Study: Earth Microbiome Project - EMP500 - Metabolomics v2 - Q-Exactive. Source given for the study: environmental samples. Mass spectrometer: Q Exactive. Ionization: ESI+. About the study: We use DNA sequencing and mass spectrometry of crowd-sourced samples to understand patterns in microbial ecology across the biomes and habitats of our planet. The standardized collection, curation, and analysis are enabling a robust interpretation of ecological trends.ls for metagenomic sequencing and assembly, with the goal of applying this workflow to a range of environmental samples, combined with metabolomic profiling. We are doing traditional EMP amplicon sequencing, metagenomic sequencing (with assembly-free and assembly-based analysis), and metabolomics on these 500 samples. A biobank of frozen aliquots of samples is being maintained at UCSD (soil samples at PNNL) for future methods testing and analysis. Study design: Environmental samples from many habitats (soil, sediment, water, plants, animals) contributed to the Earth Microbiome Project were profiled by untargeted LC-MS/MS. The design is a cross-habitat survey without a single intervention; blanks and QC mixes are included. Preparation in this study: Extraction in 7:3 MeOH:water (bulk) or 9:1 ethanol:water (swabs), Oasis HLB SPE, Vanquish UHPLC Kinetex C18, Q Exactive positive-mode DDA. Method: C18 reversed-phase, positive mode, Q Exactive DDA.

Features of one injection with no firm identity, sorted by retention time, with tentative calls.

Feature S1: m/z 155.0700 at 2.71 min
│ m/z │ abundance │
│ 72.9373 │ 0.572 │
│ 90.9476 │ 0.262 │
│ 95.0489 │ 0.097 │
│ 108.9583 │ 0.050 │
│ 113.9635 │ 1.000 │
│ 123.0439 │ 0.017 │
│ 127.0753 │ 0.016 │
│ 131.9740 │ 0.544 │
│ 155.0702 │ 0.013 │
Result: Composition C8H11O3+; not identified further. May be an in-source fragment. Some main peaks are unassigned, so the spectrum may be mixed.

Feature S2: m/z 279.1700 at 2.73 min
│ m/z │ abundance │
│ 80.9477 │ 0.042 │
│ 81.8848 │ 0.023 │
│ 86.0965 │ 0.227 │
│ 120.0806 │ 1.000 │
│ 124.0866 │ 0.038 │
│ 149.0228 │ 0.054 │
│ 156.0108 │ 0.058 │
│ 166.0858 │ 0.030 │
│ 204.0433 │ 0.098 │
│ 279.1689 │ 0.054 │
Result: [M+H]+ of C15H22N2O3; a weak lead is H-Ile-Phe, CCC(C)C(N)C(=O)NC(Cc1ccccc1)C(=O)O or something close to it. Likely class: Carboxylic acids and derivatives.
Ranked candidates for C15H22N2O3 [M+H]+: H-Leu-Phe-OH, CC(C)CC(N)C(=O)NC(Cc1ccccc1)C(=O)O, p=12%; H-Phe-Leu-OH, CC(C)CC(NC(=O)C(N)Cc1ccccc1)C(=O)O, p=6%; H-Ile-Phe, CCC(C)C(N)C(=O)NC(Cc1ccccc1)C(=O)O, p=5%; Phenylalanylisoleucine, CCC(C)C(NC(=O)C(N)Cc1ccccc1)C(=O)O, p=3%; other, p=74%
Peak formulas, by exact mass: 279.1689 C15H23N2O3+ precursor; 149.0228 C8H5O3+; 120.0806 C8H10N+; 86.0965 C5H12N+

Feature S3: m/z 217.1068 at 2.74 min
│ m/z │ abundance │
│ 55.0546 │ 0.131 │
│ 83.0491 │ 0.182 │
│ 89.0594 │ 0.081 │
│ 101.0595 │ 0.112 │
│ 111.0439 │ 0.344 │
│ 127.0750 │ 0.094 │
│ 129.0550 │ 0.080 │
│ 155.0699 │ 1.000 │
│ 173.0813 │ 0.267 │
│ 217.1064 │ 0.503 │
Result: Ion C10H17O5+, likely [M+H]+ of C10H16O5; structure open.
Ranked candidates: Lactone G (AA-DEG), O=C1CCCCC(=O)OCCOCCO1 as [M+H]+, p=30%; bis(2-hydroxyethyl) hexanedioate, O=C(CCCCC(=O)OCCO)OCCO as [M+H-H2O]+, p=14%; other, p=56%
Peak formulas, by exact mass: 217.1064 C10H17O5+ precursor; 173.0813 C8H13O4+; 155.0699 C8H11O3+; 129.0550 C6H9O3+; 127.0750 C7H11O2+; 111.0439 C6H7O2+; 101.0595 C5H9O2+; 89.0594 C4H9O2+; 83.0491 C5H7O+; 55.0546 C4H7+

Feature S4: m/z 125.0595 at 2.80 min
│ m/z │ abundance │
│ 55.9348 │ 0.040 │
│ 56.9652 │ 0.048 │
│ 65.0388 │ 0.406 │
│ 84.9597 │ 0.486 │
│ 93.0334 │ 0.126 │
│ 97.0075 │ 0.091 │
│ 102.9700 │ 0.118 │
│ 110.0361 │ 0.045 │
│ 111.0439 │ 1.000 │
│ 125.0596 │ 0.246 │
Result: Ion C7H9O2+, likely [M+H]+ of C7H8O2; structure open. A better scan would help confirm this.
Peak formulas, by exact mass: 125.0596 C7H9O2+ precursor; 111.0439 C6H7O2+; 93.0334 C6H5O+; 65.0388 C5H5+

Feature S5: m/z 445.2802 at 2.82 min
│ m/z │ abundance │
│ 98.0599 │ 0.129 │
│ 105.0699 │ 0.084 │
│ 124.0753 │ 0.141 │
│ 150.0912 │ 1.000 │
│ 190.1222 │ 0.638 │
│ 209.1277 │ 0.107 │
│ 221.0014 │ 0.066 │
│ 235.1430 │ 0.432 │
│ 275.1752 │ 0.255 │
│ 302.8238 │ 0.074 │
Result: By mass alone: 150.0912 C9H12NO+, 124.0753 C7H10NO+, 105.0699 C8H9+, 98.0599 C5H8NO+.

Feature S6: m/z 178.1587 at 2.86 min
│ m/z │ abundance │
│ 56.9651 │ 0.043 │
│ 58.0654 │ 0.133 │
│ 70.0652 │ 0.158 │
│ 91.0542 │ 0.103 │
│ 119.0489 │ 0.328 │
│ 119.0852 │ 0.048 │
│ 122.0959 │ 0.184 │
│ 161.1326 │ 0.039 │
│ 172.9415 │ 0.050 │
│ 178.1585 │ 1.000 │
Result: Ion C12H20N+, likely [M+H]+ of C12H19N; structure open.
Peak formulas, by exact mass: 178.1585 C12H20N+ precursor; 161.1326 C12H17+; 122.0959 C8H12N+; 119.0852 C9H11+; 91.0542 C7H7+; 70.0652 C4H8N+; 58.0654 C3H8N+

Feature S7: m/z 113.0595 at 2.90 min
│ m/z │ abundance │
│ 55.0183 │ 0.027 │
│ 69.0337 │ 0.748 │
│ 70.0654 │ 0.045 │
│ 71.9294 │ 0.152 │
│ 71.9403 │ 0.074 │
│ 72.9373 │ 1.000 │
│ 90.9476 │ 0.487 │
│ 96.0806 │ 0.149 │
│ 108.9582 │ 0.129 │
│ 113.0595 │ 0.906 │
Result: Composition C6H9O2+; not identified further. Some main peaks are unassigned, so the spectrum may be mixed.

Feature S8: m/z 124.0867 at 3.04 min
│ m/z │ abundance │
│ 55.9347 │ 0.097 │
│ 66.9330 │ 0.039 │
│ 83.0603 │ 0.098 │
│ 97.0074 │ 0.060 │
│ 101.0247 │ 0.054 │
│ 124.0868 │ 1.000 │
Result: Ion formula probably C6H10N3+.

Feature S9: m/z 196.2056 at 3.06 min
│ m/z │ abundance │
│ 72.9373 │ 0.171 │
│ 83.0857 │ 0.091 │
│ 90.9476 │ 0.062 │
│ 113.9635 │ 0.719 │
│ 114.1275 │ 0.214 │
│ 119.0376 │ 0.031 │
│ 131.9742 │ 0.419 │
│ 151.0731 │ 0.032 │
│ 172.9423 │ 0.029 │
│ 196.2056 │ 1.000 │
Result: Composition C13H26N+; not identified further. Some main peaks are unassigned, so the spectrum may be mixed.

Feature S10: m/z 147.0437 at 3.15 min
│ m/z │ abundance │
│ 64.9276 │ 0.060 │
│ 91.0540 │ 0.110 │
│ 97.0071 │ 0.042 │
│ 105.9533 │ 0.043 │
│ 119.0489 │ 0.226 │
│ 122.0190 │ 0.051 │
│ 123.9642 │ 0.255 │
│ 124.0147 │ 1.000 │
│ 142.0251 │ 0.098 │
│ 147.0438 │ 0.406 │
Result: Composition C9H7O2+; not identified further. May be an in-source fragment. Some main peaks are unassigned, so the spectrum may be mixed.

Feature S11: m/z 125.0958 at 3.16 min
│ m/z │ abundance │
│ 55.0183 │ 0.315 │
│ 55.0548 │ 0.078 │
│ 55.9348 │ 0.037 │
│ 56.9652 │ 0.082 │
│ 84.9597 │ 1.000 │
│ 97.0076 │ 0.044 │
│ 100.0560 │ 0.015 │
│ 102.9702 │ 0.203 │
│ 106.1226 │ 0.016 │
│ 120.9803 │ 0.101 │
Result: Ion formula probably C8H13O+. A better scan would help confirm this. Some main peaks are unassigned, so the spectrum may be mixed.

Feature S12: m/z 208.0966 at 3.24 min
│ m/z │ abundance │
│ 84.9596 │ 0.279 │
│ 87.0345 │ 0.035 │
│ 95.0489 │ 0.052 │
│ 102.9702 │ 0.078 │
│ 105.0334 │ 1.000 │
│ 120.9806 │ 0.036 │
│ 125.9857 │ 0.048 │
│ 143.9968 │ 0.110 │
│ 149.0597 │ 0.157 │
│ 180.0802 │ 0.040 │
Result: Ion formula probably C11H14NO3+. Another ion of the same compound would help confirm this.
Peak formulas, by exact mass: 149.0597 C9H9O2+; 105.0334 C7H5O+; 95.0489 C6H7O+

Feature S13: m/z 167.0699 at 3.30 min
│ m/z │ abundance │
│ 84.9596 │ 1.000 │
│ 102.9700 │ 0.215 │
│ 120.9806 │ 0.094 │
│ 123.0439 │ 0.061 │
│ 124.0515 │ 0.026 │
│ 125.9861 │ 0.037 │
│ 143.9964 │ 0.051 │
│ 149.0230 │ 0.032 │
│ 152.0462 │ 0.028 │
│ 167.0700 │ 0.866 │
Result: Composition C9H11O3+; not identified further. A better scan would help confirm this. Some main peaks are unassigned, so the spectrum may be mixed.

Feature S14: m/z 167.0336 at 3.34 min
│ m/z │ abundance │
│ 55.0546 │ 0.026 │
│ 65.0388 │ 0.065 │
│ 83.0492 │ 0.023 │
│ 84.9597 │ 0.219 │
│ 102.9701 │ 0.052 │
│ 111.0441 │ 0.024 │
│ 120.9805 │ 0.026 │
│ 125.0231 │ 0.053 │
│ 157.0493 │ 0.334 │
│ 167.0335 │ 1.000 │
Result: Composition C8H7O4+; not identified further.

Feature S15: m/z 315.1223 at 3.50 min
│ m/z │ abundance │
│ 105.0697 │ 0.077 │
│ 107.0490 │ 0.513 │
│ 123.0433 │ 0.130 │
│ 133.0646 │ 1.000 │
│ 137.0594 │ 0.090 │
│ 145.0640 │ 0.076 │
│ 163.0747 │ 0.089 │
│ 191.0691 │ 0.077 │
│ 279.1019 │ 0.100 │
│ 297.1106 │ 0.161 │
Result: [M+H]+ of C18H18O5; a weak lead is 6-Hydroxyenterolactone, O=C1OCC(Cc2cccc(O)c2)C1Cc1cc(O)ccc1O or something close to it.
Ranked candidates for C18H18O5 [M+H]+: 5-Hydroxyenterolactone, O=C1OCC(Cc2cccc(O)c2)C1Cc1cc(O)cc(O)c1, p=26%; 4'-Hydroxyenterolactone, O=C1OCC(Cc2ccc(O)c(O)c2)C1Cc1cccc(O)c1, p=10%; 4-Hydroxyenterolactone, O=C1OCC(Cc2cccc(O)c2)C1Cc1ccc(O)c(O)c1, p=8%; 6'-Hydroxyenterolactone, O=C1OCC(Cc2cc(O)ccc2O)C1Cc1cccc(O)c1, p=4%; 6-Hydroxyenterolactone, O=C1OCC(Cc2cccc(O)c2)C1Cc1cc(O)ccc1O, p=4%; other, p=48%
Peak formulas, by exact mass: 279.1019 C18H15O3+; 191.0691 C11H11O3+; 163.0747 C10H11O2+; 145.0640 C10H9O+; 137.0594 C8H9O2+; 133.0646 C9H9O+; 123.0433 C7H7O2+; 107.0490 C7H7O+; 105.0697 C8H9+

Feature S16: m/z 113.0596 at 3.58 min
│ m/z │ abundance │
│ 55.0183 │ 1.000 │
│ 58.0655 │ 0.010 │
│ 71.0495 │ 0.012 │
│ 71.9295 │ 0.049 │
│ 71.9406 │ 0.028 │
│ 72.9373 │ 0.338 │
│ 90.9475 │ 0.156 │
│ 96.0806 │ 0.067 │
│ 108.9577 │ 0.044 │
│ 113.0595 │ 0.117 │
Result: Composition C6H9O2+; not identified further. A better scan would help confirm this.
Ranked candidates for C6H10O3 [M+H-H2O]+: 2-hydroxypropyl prop-2-enoate, C=CC(=O)OCC(C)O, p=8%; 3-hydroxypropyl prop-2-enoate, C=CC(=O)OCCCO, p=3%; other, p=89%
Peak formulas, by exact mass: 113.0595 C6H9O2+ precursor; 55.0183 C3H3O+

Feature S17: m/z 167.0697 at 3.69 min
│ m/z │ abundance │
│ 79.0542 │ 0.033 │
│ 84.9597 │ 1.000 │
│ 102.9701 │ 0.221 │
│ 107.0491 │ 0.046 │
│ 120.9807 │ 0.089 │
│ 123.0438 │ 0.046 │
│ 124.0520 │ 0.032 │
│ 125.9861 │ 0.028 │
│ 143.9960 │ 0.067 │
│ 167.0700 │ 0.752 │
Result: Ion formula probably C9H11O3+. A better scan would help confirm this. Some main peaks are unassigned, so the spectrum may be mixed.

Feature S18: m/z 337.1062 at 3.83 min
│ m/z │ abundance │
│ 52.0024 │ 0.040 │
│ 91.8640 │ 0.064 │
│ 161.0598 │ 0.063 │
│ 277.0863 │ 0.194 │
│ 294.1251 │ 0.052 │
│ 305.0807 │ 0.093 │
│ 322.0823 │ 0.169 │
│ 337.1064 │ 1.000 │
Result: Ion formula probably C20H17O5+.
Ranked candidates: COC(=O)C=Cc1cc(OC)c2oc(-c3ccccc3)cc(=O)c2c1 as [M+H]+, p=11%; COc1cc(C=Cc2[o+]c(C)cc3cc4c(cc23)OCO4)ccc1O as [M]+, p=3%; other, p=86%
Peak formulas, by exact mass: 337.1064 C20H17O5+ precursor; 322.0823 C19H14O5+•; 305.0807 C19H13O4+; 277.0863 C18H13O3+; 161.0598 C10H9O2+

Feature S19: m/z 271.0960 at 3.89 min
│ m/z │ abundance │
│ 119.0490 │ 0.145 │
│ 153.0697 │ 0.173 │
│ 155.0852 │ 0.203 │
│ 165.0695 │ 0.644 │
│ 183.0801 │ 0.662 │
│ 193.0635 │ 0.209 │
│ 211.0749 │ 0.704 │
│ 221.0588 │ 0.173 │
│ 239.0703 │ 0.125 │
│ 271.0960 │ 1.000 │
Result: [M+H]+ of C16H14O4; a weak lead is COc1cc(C=Cc2ccc(O)c(C=O)c2)ccc1O or something close to it. Likely class: Stilbenes.
Ranked candidates for C16H14O4 [M+H]+: COc1cc(C=Cc2ccc(O)c(C=O)c2)ccc1O, p=12%; COc1cc(C=Cc2ccc(O)cc2)cc(C=O)c1O (in silico), p=5%; other, p=83%
Peak formulas, by exact mass: 271.0960 C16H15O4+ precursor; 239.0703 C15H11O3+; 221.0588 C15H9O2+; 211.0749 C14H11O2+; 183.0801 C13H11O+; 165.0695 C13H9+; 155.0852 C12H11+; 153.0697 C12H9+; 119.0490 C8H7O+

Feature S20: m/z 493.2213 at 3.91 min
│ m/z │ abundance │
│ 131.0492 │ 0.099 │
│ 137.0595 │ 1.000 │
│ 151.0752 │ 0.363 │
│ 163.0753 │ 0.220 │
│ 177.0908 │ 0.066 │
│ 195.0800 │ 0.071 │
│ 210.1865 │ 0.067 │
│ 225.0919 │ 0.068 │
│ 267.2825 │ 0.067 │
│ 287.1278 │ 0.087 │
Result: Ion formula probably C29H33O7+. A better scan would help confirm this.
Peak formulas, by exact mass: 287.1278 C17H19O4+; 195.0800 C14H11O+; 177.0908 C11H13O2+; 163.0753 C10H11O2+; 151.0752 C9H11O2+; 137.0595 C8H9O2+; 131.0492 C9H7O+

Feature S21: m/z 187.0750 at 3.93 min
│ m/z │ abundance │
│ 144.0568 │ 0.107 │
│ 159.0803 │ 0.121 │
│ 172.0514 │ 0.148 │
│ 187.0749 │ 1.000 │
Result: Ion C12H11O2+, likely [M+H]+ of C12H10O2; structure open.
Peak formulas, by exact mass: 187.0749 C12H11O2+ precursor; 172.0514 C11H8O2+•; 159.0803 C11H11O+; 144.0568 C10H8O+•

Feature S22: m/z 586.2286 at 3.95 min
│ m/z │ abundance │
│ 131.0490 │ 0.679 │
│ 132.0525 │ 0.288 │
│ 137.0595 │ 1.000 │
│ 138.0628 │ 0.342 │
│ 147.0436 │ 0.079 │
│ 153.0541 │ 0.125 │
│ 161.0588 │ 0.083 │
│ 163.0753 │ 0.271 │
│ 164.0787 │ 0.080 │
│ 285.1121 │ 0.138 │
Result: By mass alone: 153.0541 C8H9O3+, 137.0595 C8H9O2+.

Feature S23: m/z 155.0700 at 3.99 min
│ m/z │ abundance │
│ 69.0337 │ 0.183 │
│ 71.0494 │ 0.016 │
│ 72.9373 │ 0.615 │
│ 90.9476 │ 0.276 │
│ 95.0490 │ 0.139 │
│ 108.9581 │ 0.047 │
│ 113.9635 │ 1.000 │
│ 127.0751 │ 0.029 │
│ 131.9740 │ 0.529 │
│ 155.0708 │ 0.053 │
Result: Composition C8H11O3+; not identified further. A better scan would help confirm this. Some main peaks are unassigned, so the spectrum may be mixed.

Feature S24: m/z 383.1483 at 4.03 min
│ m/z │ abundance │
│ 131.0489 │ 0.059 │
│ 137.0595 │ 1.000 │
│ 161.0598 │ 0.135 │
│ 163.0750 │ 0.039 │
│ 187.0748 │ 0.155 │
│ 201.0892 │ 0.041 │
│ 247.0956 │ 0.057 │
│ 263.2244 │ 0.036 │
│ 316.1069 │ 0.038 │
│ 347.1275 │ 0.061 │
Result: Composition C22H23O6+; not identified further. A better scan would help confirm this.
Peak formulas, by exact mass: 347.1275 C22H19O4+; 247.0956 C14H15O4+; 187.0748 C12H11O2+; 161.0598 C10H9O2+; 137.0595 C8H9O2+; 131.0489 C9H7O+

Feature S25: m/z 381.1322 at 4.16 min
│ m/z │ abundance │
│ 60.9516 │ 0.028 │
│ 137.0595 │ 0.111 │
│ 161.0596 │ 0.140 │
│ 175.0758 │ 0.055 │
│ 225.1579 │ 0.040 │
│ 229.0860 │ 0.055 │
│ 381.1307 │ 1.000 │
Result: Ion formula probably C22H21O6+. Another ion of the same compound would help confirm this.
Peak formulas, by exact mass: 381.1307 C22H21O6+ precursor; 229.0860 C14H13O3+; 175.0758 C11H11O2+; 161.0596 C10H9O2+; 137.0595 C8H9O2+

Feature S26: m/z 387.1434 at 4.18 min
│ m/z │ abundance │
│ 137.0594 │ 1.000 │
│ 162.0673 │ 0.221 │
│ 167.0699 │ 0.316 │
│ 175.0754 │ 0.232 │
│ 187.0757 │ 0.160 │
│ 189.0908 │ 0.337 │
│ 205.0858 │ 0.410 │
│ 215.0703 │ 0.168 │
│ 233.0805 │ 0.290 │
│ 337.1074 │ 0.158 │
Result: [M+H]+ of C21H22O7; a weak lead is COc1cc(CC2COC(=O)C2=Cc2cc(OC)c(O)c(OC)c2)ccc1O or something close to it. Likely class: Furanoid lignans.
Peak formulas, by exact mass: 337.1074 C20H17O5+; 233.0805 C13H13O4+; 215.0703 C13H11O3+; 205.0858 C12H13O3+; 189.0908 C12H13O2+; 187.0757 C12H11O2+; 175.0754 C11H11O2+; 167.0699 C9H11O3+; 162.0673 C10H10O2+•; 137.0594 C8H9O2+

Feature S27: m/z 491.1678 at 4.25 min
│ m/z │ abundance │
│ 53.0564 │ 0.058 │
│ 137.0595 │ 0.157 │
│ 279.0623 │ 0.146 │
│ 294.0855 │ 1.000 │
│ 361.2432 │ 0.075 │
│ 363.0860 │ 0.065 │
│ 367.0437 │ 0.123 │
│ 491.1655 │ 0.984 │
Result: Formula candidates: C26H28NaO8+, score 0.16. By mass alone: 137.0595 C8H9O2+.

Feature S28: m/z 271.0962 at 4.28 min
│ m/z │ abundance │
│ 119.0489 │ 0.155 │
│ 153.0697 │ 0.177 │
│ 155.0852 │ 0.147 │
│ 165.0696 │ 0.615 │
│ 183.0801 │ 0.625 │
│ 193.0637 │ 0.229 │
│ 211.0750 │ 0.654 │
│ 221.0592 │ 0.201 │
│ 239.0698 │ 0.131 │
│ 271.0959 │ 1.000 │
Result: [M+H]+ of C16H14O4; a weak lead is COc1cc(C=Cc2ccc(O)c(C=O)c2)ccc1O or something close to it. Likely class: Stilbenes.
Ranked candidates for C16H14O4 [M+H]+: COc1cc(C=Cc2ccc(O)c(C=O)c2)ccc1O, p=12%; COc1cc(C=Cc2ccc(O)cc2)cc(C=O)c1O (in silico), p=5%; other, p=83%
Peak formulas, by exact mass: 271.0959 C16H15O4+ precursor; 239.0698 C15H11O3+; 221.0592 C15H9O2+; 211.0750 C14H11O2+; 193.0637 C14H9O+; 183.0801 C13H11O+; 165.0696 C13H9+; 155.0852 C12H11+; 153.0697 C12H9+; 119.0489 C8H7O+

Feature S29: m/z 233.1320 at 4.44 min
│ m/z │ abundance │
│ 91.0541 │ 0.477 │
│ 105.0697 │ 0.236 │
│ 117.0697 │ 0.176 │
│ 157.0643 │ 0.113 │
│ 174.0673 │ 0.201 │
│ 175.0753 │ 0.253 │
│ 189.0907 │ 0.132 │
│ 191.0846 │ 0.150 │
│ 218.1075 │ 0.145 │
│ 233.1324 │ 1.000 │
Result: Composition C18H17+; not identified further. A better scan would help confirm this.
Peak formulas, by exact mass: 233.1324 C18H17+ precursor; 191.0846 C15H11+; 117.0697 C9H9+; 105.0697 C8H9+; 91.0541 C7H7+

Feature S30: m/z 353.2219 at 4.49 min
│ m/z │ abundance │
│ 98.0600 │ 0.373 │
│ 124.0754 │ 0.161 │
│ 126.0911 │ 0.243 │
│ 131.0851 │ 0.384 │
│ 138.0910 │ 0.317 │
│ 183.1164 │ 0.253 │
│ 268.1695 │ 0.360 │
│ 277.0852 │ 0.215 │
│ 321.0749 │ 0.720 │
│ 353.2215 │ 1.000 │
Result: Composition C22H29N2O2+; not identified further.
Peak formulas, by exact mass: 353.2215 C22H29N2O2+ precursor; 268.1695 C18H22NO+; 183.1164 C14H15+; 138.0910 C8H12NO+; 131.0851 C10H11+; 126.0911 C7H12NO+; 124.0754 C7H10NO+; 98.0600 C5H8NO+
